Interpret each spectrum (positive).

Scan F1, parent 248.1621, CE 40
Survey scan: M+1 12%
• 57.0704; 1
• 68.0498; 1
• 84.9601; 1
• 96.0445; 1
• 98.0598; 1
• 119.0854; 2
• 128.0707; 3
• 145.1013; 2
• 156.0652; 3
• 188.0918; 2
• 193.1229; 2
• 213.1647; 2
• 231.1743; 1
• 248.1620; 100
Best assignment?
Small ions: 96.0445 C5H6NO+, 68.0498 C4H6N+, 57.0704 C4H9+. No confident formula. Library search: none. Observed at 7.5 min.

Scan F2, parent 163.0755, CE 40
• 79.0549; 9 C6H7+
• 84.9603; 9
• 93.0703; 8 C7H9+
• 95.0496; 10 C6H7O+
• 102.9684; 10
• 107.0859; 12 C8H11+
• 115.0545; 9 C9H7+
• 117.0700; 61 C9H9+
• 117.9459; 9
• 133.0285; 32 C8H5O2+
• 135.0441; 34 C8H7O2+
• 145.0648; 73 C10H9O+
• 149.0449; 100
• 163.0753; 30 precursor
Best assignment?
Likely formula C10H10O2 ([M+H]+, ion C10H11O2+). The spectrum may be mixed. Observed at 6.0 min.

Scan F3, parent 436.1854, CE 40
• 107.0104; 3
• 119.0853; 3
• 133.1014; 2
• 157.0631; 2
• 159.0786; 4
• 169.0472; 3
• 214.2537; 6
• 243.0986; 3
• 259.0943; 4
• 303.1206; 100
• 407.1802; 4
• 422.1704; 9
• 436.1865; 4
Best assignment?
No confident formula. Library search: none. Observed at 6.7 min.

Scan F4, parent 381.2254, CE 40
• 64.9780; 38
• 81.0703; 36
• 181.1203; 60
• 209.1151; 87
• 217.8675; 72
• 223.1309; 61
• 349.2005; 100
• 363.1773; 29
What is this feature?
Best ion formula, uncertain: C21H33O6+. Another ion of the same compound would help confirm this. The spectrum may be mixed. Observed at 6.0 min.

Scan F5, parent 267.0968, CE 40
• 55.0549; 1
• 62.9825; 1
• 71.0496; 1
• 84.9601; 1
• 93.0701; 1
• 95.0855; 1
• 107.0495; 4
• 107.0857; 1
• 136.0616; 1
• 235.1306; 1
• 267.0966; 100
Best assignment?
Small ions: 107.0857 C8H11+, 107.0495 C7H7O+, 95.0855 C7H11+, 93.0701 C7H9+, 71.0496 C4H7O+, 55.0549 C4H7+. No confident formula. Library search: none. The spectrum may be mixed. Observed at 6.3 min.

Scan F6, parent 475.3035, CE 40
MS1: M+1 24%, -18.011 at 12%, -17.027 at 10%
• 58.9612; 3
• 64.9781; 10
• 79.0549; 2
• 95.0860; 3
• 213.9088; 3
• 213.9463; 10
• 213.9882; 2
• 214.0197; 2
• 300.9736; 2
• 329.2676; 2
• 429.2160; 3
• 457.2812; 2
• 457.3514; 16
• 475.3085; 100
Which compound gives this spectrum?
Small ions: 95.0860 C7H11+, 79.0549 C6H7+. No confident formula. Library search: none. Observed at 6.0 min.

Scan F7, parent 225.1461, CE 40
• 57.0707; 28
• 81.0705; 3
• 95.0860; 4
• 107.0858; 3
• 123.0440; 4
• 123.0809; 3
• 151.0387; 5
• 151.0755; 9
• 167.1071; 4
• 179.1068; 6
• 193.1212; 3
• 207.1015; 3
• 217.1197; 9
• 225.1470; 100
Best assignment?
Small ions: 57.0707 C4H9+. No confident formula. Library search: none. The spectrum may be mixed. Observed at 6.1 min.

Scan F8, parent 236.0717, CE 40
• 86.0969; 13 C5H12N+
• 87.0998; 8
• 223.0636; 7
• 236.0724; 100 precursor
Annotation?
Best ion formula, uncertain: C10H15NNaO2S+. The spectrum may be mixed. Observed at 6.1 min.

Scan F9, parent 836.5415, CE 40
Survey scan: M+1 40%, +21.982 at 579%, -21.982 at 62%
• 67.0549; 25 C5H7+
• 81.0701; 23 C6H9+
• 86.0968; 64 C5H12N+
• 95.0855; 22 C7H11+
• 134.1623; 24
• 146.9819; 90 C2H5NaO4P+
• 207.9995; 34 C3H8NNaO6P+
• 300.9173; 22
• 300.9698; 100
• 653.4727; 42 C41H66O4P+
• 748.4526; 43 C39H68NNaO9P+
What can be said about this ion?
Best ion formula, uncertain: C44H80NNaO10P+. Class: Glycerophospholipids. Observed at 7.4 min.

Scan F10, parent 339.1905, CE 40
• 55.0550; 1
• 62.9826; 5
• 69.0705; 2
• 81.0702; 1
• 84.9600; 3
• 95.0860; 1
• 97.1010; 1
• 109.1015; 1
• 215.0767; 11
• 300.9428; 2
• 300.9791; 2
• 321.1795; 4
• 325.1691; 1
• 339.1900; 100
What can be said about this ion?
Small ions: 109.1015 C8H13+, 97.1010 C7H13+, 95.0860 C7H11+, 81.0702 C6H9+, 69.0705 C5H9+, 55.0550 C4H7+. No confident formula. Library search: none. The spectrum may be mixed. Observed at 7.5 min.

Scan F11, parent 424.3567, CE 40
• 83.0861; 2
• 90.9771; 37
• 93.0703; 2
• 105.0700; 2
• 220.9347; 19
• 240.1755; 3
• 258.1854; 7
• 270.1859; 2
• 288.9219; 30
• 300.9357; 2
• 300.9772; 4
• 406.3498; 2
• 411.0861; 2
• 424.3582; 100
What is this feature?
The ion is C29H46NO+. Another ion of the same compound would help confirm this. The spectrum may be mixed. Observed at 6.9 min.

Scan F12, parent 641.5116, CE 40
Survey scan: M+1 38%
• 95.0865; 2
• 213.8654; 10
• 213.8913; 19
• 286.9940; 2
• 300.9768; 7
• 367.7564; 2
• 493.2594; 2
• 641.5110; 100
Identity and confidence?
Reads as inorganic or metal-containing ion. Observed at 7.2 min.

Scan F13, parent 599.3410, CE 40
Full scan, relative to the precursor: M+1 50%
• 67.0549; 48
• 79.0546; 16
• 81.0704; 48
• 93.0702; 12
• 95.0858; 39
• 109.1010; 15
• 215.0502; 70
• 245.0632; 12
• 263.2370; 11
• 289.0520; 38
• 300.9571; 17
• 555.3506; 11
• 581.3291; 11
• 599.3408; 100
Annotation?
Losses from the precursor: CO2 to 555.3506. Small ions: 109.1010 C8H13+, 95.0858 C7H11+, 93.0702 C7H9+, 81.0704 C6H9+, 79.0546 C6H7+, 67.0549 C5H7+. No confident formula. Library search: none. Observed at 6.7 min.

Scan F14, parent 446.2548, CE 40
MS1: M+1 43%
• 69.0341; 7 C4H5O+
• 73.0475; 3
• 107.0859; 19 C8H11+
• 119.0857; 100 C9H11+
• 120.0888; 4
• 133.0643; 3
• 135.0804; 34 C9H11O+
• 214.1342; 4
• 214.1715; 12 C16H22+•
• 214.2088; 5
• 281.1380; 6 C15H21O5+
• 300.9704; 5
• 415.2101; 12
• 446.2580; 8 precursor
Best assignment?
Likely formula C25H32O6 ([M+NH4]+, ion C25H36NO6+). Observed at 6.8 min.
Candidates for C25H32O6 [M+NH4]+, with the chance of each: Cc1ccc(C2OC(C(O)CO)C3OC(c4ccc(C)c(C)c4)OC(C)C3O2)cc1C, p=0.13 | Cc1ccc(C2OC3COC(c4ccc(C(C)C)cc4)OC3C(C(O)CO)O2)cc1C, p=0.09 | Cc1ccc(C2OCC3OC(c4ccc(C(C)C)cc4)OC(C(O)CO)C3O2)cc1C, p=0.05 | not listed, p=0.73

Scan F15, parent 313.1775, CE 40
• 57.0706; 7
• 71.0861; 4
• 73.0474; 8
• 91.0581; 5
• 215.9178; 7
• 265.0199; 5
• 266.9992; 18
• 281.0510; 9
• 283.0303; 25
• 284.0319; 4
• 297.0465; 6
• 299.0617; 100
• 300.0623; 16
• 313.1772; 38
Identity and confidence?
Reads as siloxane background ion. The spectrum may be mixed. Observed at 7.2 min.

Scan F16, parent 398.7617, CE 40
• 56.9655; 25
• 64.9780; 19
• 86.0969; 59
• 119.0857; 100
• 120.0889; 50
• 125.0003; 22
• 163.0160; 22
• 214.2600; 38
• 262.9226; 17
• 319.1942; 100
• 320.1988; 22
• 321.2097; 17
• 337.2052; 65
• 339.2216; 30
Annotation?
Small ions: 119.0857 C9H11+, 86.0969 C5H12N+. No confident formula. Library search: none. The spectrum may be mixed. Observed at 6.7 min.

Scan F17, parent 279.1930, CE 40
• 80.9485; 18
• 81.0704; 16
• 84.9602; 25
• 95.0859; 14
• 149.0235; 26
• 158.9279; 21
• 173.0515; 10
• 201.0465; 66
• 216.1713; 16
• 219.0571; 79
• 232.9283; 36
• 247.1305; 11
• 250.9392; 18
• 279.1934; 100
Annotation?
Best ion formula, uncertain: C15H28NaO3+. Another ion of the same compound would help confirm this. The spectrum may be mixed. Observed at 6.6 min.

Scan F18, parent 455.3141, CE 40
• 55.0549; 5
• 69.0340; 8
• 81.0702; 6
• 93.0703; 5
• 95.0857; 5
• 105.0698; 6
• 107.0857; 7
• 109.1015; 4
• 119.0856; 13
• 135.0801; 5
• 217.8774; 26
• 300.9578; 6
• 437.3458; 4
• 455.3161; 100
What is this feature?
Small ions: 119.0856 C9H11+, 109.1015 C8H13+, 107.0857 C8H11+, 105.0698 C8H9+, 95.0857 C7H11+, 93.0703 C7H9+, 81.0702 C6H9+, 69.0340 C4H5O+, 55.0549 C4H7+. No confident formula. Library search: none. The spectrum may be mixed. Observed at 7.3 min.

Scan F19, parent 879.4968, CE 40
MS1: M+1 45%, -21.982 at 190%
• 124.9376; 6
• 142.9478; 3
• 268.9796; 6
• 283.0191; 4 C6H13NaO9P+
• 286.9901; 100
• 300.9575; 2
• 305.0005; 4
• 437.2057; 3
• 461.2052; 5
• 879.4957; 45 precursor
Best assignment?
Tentatively the lipid PI 36:5 (C45H77O13P, [M+Na]+). This scan alone may not settle the call. Observed at 7.4 min.

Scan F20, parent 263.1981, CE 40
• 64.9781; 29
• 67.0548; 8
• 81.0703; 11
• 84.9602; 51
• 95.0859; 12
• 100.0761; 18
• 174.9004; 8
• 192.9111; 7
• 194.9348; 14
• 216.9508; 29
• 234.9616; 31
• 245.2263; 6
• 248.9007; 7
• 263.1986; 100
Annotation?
Best ion formula, uncertain: C13H23N6+. This spectrum alone may not be enough to confirm it. The spectrum may be mixed. Observed at 7.0 min.

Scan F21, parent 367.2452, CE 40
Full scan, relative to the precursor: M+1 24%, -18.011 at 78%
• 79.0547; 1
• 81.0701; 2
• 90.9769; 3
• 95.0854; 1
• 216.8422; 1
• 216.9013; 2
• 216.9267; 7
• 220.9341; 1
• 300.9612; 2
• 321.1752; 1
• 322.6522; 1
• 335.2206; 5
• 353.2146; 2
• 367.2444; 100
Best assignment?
Losses from the precursor: CH4O to 335.2206. Small ions: 95.0854 C7H11+, 81.0701 C6H9+, 79.0547 C6H7+. No confident formula. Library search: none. Observed at 7.6 min.

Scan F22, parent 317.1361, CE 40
• 79.0547; 4 C6H7+
• 81.0704; 5 C6H9+
• 93.0702; 4 C7H9+
• 95.0497; 6 C6H7O+
• 95.0860; 7 C7H11+
• 105.0699; 4 C8H9+
• 107.0861; 5 C8H11+
• 109.0651; 5 C7H9O+
• 133.1015; 5 C10H13+
• 135.0803; 4 C9H11O+
• 215.7545; 8
• 285.1062; 5
• 299.1996; 4
• 317.1377; 100 precursor
What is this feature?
Best ion formula, uncertain: C16H22NaO5+. The spectrum may be mixed. Observed at 5.8 min.

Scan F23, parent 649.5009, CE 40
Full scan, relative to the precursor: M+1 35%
• 57.0706; 2 C4H9+
• 64.9777; 1
• 97.1356; 1
• 123.8382; 1
• 129.9757; 1
• 300.9801; 3
• 337.2342; 7 C18H34NaO4+
• 377.9629; 2
• 393.2614; 2 C21H38NaO5+
• 539.2017; 1
• 649.5018; 100 precursor
Which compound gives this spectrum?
Best ion formula, uncertain: C37H70NaO7+. Observed at 6.8 min.

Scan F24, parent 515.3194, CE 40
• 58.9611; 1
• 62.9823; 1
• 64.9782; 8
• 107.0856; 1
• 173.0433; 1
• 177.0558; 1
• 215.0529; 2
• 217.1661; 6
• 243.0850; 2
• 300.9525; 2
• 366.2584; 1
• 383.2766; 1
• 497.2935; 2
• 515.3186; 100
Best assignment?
Small ions: 107.0856 C8H11+. No confident formula. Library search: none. The spectrum may be mixed. Observed at 6.1 min.

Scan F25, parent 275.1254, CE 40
• 81.0702; 7 C6H9+
• 91.0547; 7 C7H7+
• 93.0701; 7 C7H9+
• 95.0858; 8 C7H11+
• 105.0702; 11 C8H9+
• 107.0855; 9 C8H11+
• 119.0855; 12 C9H11+
• 133.1013; 10 C10H13+
• 145.1009; 6 C11H13+
• 147.1166; 8 C11H15+
• 151.0385; 14 C8H7O3+
• 233.1283; 6
• 257.1896; 8
• 275.1256; 100 precursor
Which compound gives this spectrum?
Best ion formula, uncertain: C14H20NaO4+. The spectrum may be mixed. Observed at 6.0 min.

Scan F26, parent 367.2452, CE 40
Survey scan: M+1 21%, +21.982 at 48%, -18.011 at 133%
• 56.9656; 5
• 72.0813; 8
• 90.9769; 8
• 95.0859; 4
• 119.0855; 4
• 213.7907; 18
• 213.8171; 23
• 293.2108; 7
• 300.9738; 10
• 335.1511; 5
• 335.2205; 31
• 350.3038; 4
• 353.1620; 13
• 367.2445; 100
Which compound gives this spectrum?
Losses from the precursor: CH4O to 335.2205. Small ions: 119.0855 C9H11+, 95.0859 C7H11+, 72.0813 C4H10N+. No confident formula. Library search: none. Observed at 6.8 min.

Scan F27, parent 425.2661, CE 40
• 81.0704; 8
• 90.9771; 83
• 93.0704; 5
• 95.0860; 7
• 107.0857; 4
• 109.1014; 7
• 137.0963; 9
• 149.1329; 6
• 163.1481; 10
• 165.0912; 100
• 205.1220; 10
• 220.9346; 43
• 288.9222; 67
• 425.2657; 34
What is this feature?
Small ions: 163.1481 C12H19+, 149.1329 C11H17+, 109.1014 C8H13+, 95.0860 C7H11+, 81.0704 C6H9+. No confident formula. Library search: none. The spectrum may be mixed. Observed at 7.6 min.

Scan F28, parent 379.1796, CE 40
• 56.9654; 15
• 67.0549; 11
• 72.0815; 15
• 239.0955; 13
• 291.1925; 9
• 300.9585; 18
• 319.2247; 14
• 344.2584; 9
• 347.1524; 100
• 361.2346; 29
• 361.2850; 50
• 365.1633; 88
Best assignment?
Small ions: 72.0815 C4H10N+, 67.0549 C5H7+. No confident formula. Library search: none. The spectrum may be mixed. Observed at 6.7 min.

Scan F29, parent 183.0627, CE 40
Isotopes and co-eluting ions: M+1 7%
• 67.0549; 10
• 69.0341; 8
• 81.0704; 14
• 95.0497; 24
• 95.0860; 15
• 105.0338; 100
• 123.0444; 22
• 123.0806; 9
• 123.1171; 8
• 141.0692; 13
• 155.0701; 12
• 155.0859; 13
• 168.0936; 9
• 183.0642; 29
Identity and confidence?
Small ions: 81.0704 C6H9+, 69.0341 C4H5O+, 67.0549 C5H7+. Candidate ion formulas, none certain: C7H12NaO4+ 0.13. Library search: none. Observed at 6.3 min.

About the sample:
Source: Triticum aestivum
Mass spectrometer: Thermo Q Exactive HF-X Orbitrap
Extract: 80% methanol
Method: positive polarity, C18
Material: grain
Strain: Zhengmai 7698
This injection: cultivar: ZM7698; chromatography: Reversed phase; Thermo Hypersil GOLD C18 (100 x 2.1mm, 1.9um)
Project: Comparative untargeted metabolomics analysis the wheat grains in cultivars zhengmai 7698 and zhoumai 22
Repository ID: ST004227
